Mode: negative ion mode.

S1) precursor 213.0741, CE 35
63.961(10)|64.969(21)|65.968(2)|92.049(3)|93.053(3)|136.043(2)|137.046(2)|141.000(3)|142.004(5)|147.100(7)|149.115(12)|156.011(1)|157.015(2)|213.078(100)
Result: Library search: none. Formula: undetermined. Fragments with one fitting formula: 92.049 C6H6N-. The spectrum may be mixed. Observed at 155 s.

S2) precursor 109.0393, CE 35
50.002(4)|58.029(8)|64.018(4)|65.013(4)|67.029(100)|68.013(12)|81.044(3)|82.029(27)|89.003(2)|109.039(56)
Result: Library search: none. Formula: undetermined. Losses from the precursor: HCN to 82.029, C2H2O to 67.029. Fragments with one fitting formula: 82.029 C4H4NO-, 68.013 C3H2NO-, 67.029 C3H3N2-. Observed at 156 s.

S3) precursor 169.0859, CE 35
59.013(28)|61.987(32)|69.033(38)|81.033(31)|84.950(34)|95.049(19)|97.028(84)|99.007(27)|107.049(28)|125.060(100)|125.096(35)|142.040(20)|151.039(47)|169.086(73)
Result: Tentative composition C9H13O3-. Confidence 0.84. The spectrum may be mixed. Observed at 156 s.
Fragment ions: 169.086: C9H13O3- (precursor) | 125.096: C8H13O- loss of CO2 | 125.060: C7H9O2- loss of C2H4O | 107.049: C7H7O- loss of C2H6O2 | 99.007: C4H3O3- loss of C5H10 | 97.028: C5H5O2- loss of C4H8O | 95.049: C6H7O- loss of C3H6O2 | 81.033: C5H5O- loss of C4H8O2 | 69.033: C4H5O- | 59.013: C2H3O2-

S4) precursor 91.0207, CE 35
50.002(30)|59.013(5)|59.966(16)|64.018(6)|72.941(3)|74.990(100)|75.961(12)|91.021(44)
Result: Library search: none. Formula: undetermined. The spectrum may be mixed. Observed at 157 s.

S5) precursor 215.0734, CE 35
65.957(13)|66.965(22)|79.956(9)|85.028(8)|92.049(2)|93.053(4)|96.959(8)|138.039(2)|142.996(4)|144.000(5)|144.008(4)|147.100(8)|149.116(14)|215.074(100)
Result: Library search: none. Formula: undetermined. Fragments with one fitting formula: 85.028 C4H5O2-. Observed at 160 s.

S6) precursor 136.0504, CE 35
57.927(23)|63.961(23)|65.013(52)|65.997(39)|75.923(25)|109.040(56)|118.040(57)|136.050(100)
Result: Tentative composition C6H6N3O-. This scan alone may not settle the call. Confidence 0.69. Observed at 161 s.
Fragment ions: 136.050: C6H6N3O- (precursor) | 118.040: C6H4N3- loss of H2O | 109.040: C5H5N2O- loss of HCN | 65.997: C3NO- loss of C3H6N2 | 65.013: C3HN2- loss of C3H5NO

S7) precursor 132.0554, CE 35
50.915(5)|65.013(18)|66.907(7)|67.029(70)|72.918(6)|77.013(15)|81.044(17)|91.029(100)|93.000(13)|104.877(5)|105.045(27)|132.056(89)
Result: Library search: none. Formula: undetermined. Losses from the precursor: HCN to 105.045. Fragments with one fitting formula: 105.045 C6H5N2-, 91.029 C5H3N2-. Observed at 163 s.

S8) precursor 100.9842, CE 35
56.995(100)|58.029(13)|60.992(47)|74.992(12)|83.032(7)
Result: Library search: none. Formula: undetermined. Losses from the precursor: CO2 to 56.995. Observed at 166 s.

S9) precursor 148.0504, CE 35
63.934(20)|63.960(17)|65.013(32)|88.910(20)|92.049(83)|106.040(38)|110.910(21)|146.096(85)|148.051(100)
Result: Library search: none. Formula: undetermined. Losses from the precursor: C2H2O to 106.040. Fragments with one fitting formula: 92.049 C6H6N-. Observed at 168 s.

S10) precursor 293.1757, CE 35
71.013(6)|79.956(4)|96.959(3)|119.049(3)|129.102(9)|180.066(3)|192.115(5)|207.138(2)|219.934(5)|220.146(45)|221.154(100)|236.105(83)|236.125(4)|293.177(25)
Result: Composition C17H25O4-; not identified further. This scan alone may not settle the call. Observed at 169 s.

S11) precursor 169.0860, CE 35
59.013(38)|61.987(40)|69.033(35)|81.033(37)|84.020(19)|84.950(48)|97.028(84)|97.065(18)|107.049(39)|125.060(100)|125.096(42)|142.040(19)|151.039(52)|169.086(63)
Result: Tentative composition C9H13O3-. Confidence 0.84. Observed at 170 s.
Fragment ions: 169.086: C9H13O3- (precursor) | 125.096: C8H13O- loss of CO2 | 125.060: C7H9O2- loss of C2H4O | 107.049: C7H7O- loss of C2H6O2 | 97.065: C6H9O- loss of C3H4O2 | 97.028: C5H5O2- loss of C4H8O | 81.033: C5H5O- loss of C4H8O2 | 69.033: C4H5O- | 59.013: C2H3O2-

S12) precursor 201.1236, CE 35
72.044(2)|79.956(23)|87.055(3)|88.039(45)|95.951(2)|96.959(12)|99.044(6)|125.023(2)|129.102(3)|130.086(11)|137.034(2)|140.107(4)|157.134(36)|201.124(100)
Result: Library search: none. Formula: undetermined. Fragments with one fitting formula: 157.134 C8H17N2O-, 140.107 C8H14NO-, 130.086 C6H12NO2-, 129.102 C6H13N2O-, 88.039 C3H6NO2-, 87.055 C3H7N2O-, 72.044 C3H6NO-. Observed at 173 s.

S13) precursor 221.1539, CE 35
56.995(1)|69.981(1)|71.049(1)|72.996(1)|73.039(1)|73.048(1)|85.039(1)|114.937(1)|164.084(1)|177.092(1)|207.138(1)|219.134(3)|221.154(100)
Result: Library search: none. Formula: undetermined. Observed at 173 s.

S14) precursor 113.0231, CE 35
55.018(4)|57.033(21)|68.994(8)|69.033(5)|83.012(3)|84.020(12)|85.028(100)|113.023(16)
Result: Ion C5H5O3-, likely [M-H]- of C5H6O3; structure open. Confidence 0.89. Observed at 176 s.
Fragment ions: 113.023: C5H5O3- (precursor) | 85.028: C4H5O2- loss of CO | 69.033: C4H5O- loss of CO2 | 57.033: C3H5O- loss of C2O2
Structure candidates for C5H6O3 [M-H]-, most likely first: 33% CC1=C(O)C(=O)CO1 | 6% 2-methyloxolane-3,4-dione, CC1OCC(=O)C1=O | 4% 3-hydroxy-2H-pyran-5-one, O=C1C=C(O)COC1 | 57% something else

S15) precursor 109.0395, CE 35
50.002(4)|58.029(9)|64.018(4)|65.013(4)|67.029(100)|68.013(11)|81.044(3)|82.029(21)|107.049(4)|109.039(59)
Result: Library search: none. Formula: undetermined. Losses from the precursor: HCN to 82.029, C2H2O to 67.029. Fragments with one fitting formula: 82.029 C4H4NO-, 68.013 C3H2NO-, 67.029 C3H3N2-. Observed at 177 s.

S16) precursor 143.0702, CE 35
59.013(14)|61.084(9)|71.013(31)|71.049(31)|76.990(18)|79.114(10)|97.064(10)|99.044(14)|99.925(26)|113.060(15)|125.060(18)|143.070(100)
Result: Tentative composition C7H11O3-. This scan alone may not settle the call. Confidence 0.87. Observed at 178 s.
Fragment ions: 143.070: C7H11O3- (precursor) | 125.060: C7H9O2- loss of H2O | 113.060: C6H9O2- loss of CH2O | 99.044: C5H7O2- loss of C2H4O | 97.064: C6H9O- loss of CH2O2 | 71.049: C4H7O- loss of C3H4O2 | 71.013: C3H3O2- loss of C4H8O | 59.013: C2H3O2- loss of C5H8O

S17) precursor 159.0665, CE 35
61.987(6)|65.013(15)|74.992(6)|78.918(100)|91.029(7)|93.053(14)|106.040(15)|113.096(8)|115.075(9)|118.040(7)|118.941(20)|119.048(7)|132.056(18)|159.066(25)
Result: Tentative composition C8H7N4-. This scan alone may not settle the call. The spectrum may be mixed. Observed at 179 s.

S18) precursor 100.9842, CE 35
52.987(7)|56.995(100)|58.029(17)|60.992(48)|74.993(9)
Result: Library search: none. Formula: undetermined. Losses from the precursor: CO2 to 56.995. Observed at 181 s.

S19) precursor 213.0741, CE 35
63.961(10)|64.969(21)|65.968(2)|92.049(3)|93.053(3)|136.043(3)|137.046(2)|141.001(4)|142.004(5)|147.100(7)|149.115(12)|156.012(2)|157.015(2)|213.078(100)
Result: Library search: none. Formula: undetermined. Fragments with one fitting formula: 92.049 C6H6N-. The spectrum may be mixed. Observed at 181 s.

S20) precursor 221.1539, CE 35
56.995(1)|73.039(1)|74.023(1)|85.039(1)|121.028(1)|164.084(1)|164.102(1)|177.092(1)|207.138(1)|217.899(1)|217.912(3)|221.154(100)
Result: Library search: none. Formula: undetermined. Observed at 185 s.

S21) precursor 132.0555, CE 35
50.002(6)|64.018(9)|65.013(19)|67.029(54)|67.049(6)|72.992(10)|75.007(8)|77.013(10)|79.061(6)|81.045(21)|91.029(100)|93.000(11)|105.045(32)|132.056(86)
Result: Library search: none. Formula: undetermined. Losses from the precursor: HCN to 105.045. Fragments with one fitting formula: 105.045 C6H5N2-, 91.029 C5H3N2-, 64.018 C4H2N-. Observed at 185 s.

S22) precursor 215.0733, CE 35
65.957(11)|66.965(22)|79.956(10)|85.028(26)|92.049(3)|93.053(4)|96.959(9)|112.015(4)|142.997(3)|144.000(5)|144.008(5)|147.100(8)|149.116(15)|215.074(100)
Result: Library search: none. Formula: undetermined. Fragments with one fitting formula: 85.028 C4H5O2-. Observed at 186 s.

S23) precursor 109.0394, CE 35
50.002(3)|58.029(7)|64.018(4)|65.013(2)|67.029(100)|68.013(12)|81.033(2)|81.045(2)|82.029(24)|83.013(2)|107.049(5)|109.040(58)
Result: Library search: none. Formula: undetermined. Losses from the precursor: HCN to 82.029, C2H2O to 67.029. Fragments with one fitting formula: 82.029 C4H4NO-, 68.013 C3H2NO-, 67.029 C3H3N2-. Observed at 188 s.

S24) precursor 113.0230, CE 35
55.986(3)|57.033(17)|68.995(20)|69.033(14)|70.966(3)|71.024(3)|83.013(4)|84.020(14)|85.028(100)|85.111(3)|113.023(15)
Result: Ion C5H5O3-, likely [M-H]- of C5H6O3; structure open. Confidence 0.87. Observed at 188 s.
Fragment ions: 113.023: C5H5O3- (precursor) | 85.028: C4H5O2- loss of CO | 69.033: C4H5O- loss of CO2 | 57.033: C3H5O- loss of C2O2
Structure candidates for C5H6O3 [M-H]-, most likely first: 33% CC1=C(O)C(=O)CO1 | 6% 2-methyloxolane-3,4-dione, CC1OCC(=O)C1=O | 4% 3-hydroxy-2H-pyran-5-one, O=C1C=C(O)COC1 | 57% something else

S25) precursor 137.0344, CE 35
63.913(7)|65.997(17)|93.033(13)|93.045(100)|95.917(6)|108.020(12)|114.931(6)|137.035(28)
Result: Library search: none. Formula: undetermined. Losses from the precursor: CO2 to 93.045. Fragments with one fitting formula: 93.045 C5H5N2-. Observed at 191 s.

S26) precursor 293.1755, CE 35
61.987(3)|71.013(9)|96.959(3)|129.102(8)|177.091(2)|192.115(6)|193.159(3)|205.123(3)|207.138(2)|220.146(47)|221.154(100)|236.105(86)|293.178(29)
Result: Composition C17H25O4-; not identified further. This scan alone may not settle the call. Observed at 191 s.

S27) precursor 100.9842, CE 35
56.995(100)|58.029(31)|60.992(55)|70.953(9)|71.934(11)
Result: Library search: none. Formula: undetermined. Losses from the precursor: CO2 to 56.995. Observed at 193 s.

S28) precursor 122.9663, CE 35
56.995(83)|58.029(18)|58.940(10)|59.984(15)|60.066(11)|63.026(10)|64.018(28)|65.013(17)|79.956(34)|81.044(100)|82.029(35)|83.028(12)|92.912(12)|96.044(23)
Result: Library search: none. Formula: undetermined. Observed at 195 s.

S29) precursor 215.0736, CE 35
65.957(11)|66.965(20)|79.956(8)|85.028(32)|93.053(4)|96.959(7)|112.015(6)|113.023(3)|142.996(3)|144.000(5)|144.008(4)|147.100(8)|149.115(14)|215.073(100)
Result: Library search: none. Formula: undetermined. Fragments with one fitting formula: 113.023 C5H5O3-, 85.028 C4H5O2-. Observed at 197 s.

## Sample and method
Acquired on: Q Exactive
This injection: material: marine particulate matter on filter; time: 96 hours; latitude and longitude as deposited: 48.15 N, 123.01 W; setting: Puget Sound seawater, 8 m depth, summer; treatment: 13C7,15N-labelled homarine; method: HILIC negative mode DDA; dose: 90 nM
Title: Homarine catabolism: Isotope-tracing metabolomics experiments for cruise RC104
